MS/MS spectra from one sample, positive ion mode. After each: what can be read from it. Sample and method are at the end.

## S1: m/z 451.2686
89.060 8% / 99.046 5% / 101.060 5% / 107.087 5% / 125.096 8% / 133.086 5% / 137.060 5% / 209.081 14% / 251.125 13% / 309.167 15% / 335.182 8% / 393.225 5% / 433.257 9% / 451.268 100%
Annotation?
Composition C25H39O7+; not identified further. A better scan would help confirm this. RT 3.8 min.

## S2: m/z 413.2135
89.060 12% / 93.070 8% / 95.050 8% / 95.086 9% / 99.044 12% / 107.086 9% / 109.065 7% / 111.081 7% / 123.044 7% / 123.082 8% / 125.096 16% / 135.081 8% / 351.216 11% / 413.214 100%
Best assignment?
C19H34NaO8+; most likely C19H34O8 as [M+Na]+. No structure assigned. Another ion of the same compound would help confirm this. RT 3.6 min.
Assigned peaks: m/z 89.060 C4H9O2+; m/z 93.070 C7H9+; m/z 95.050 C6H7O+; m/z 95.086 C7H11+; m/z 99.044 C5H7O2+; m/z 107.086 C8H11+; m/z 109.065 C7H9O+; m/z 111.081 C7H11O+; m/z 123.044 C7H7O2+; m/z 125.096 C8H13O+; m/z 135.081 C9H11O+; m/z 413.214 C19H34NaO8+ (precursor)

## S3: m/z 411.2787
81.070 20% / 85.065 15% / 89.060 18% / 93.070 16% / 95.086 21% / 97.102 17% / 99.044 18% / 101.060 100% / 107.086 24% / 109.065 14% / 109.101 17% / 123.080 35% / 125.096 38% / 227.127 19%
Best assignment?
Low-mass fragments fit 125.096 C8H13O+, 123.080 C8H11O+, 109.101 C8H13+, 109.065 C7H9O+, 107.086 C8H11+, 101.060 C5H9O2+, 99.044 C5H7O2+, 97.102 C7H13+, 95.086 C7H11+, 93.070 C7H9+, 89.060 C4H9O2+, 85.065 C5H9O+, 81.070 C6H9+. No formula scored well. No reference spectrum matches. RT 3.7 min.

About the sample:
Sample origin: Homo sapiens
Instrument: Q Exactive
Preparation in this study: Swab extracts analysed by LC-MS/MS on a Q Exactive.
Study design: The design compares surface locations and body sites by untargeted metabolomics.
Run details: area: right; material: skin swab
Project: MS Human habitat Group 3
Accession: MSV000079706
